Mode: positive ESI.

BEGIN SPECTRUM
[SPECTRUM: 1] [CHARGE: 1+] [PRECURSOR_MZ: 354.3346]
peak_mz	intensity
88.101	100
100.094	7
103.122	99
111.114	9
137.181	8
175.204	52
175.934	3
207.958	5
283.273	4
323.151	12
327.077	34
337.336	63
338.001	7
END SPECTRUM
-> Best ion formula, uncertain: C22H44NO2+. This scan alone may not settle the call. Some main peaks are unassigned, so the spectrum may be mixed. Elutes at 30.8 min.

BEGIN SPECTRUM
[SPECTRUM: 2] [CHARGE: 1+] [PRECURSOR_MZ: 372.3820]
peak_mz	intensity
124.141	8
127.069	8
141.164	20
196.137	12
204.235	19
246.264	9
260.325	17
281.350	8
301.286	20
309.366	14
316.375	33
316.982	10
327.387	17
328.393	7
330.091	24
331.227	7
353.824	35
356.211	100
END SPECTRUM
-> Best ion formula, uncertain: C23H50NO2+. Some main peaks are unassigned, so the spectrum may be mixed. Elutes at 30.9 min.

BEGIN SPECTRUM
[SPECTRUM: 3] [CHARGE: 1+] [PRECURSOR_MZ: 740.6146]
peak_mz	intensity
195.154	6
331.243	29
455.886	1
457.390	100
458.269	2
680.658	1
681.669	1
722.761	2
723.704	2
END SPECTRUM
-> Best ion formula, uncertain: C47H82NO5+. (p = 0.52). Elutes at 30.9 min.
Annotated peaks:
- m/z 457.390 C27H53O5+
- m/z 331.243 C25H31+

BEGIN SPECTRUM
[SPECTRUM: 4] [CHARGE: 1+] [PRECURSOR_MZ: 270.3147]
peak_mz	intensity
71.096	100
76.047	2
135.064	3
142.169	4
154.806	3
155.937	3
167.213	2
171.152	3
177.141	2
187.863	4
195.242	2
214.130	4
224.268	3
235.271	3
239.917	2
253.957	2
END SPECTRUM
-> Ion formula C18H40N+; adduct and structure open. Some main peaks are unassigned, so the spectrum may be mixed. Elutes at 30.9 min.

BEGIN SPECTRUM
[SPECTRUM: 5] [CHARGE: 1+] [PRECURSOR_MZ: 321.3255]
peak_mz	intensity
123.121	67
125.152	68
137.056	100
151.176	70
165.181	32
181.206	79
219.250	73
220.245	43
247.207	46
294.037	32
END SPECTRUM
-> Best ion formula, uncertain: C21H41N2+. This scan alone may not settle the call. Some main peaks are unassigned, so the spectrum may be mixed. Elutes at 31.0 min.

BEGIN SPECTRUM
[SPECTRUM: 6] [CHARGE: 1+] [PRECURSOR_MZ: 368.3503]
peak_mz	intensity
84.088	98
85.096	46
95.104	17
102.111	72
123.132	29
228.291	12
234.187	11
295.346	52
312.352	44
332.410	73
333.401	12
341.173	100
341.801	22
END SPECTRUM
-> Best ion formula, uncertain: C23H46NO2+. This scan alone may not settle the call. Some main peaks are unassigned, so the spectrum may be mixed. Elutes at 30.8 min.

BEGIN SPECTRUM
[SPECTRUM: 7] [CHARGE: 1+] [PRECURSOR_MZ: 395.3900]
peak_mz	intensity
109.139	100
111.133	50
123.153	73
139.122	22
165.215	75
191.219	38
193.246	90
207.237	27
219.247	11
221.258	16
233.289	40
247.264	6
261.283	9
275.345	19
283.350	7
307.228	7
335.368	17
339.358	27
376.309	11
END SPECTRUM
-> Ion formula C26H51O2+; adduct and structure open. This scan alone may not settle the call. Some main peaks are unassigned, so the spectrum may be mixed. Elutes at 30.8 min.

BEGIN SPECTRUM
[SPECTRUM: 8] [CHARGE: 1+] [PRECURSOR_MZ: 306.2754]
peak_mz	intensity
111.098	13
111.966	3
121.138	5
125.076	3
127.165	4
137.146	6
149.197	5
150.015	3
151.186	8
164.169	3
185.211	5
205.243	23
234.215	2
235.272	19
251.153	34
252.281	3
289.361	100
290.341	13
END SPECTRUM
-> Best ion formula, uncertain: C18H37NNaO+. This ion alone may not settle the call. Some main peaks are unassigned, so the spectrum may be mixed. Elutes at 30.8 min.

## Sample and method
Organism: Homo sapiens
MS platform: LTQ Orbitrap Velos
Preparation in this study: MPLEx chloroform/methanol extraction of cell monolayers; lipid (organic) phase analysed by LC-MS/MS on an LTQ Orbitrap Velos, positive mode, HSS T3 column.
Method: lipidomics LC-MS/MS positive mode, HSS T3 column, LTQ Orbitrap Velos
Time: 0 h
Treatment: mock infection
Material: primary human airway epithelial cells
Dataset: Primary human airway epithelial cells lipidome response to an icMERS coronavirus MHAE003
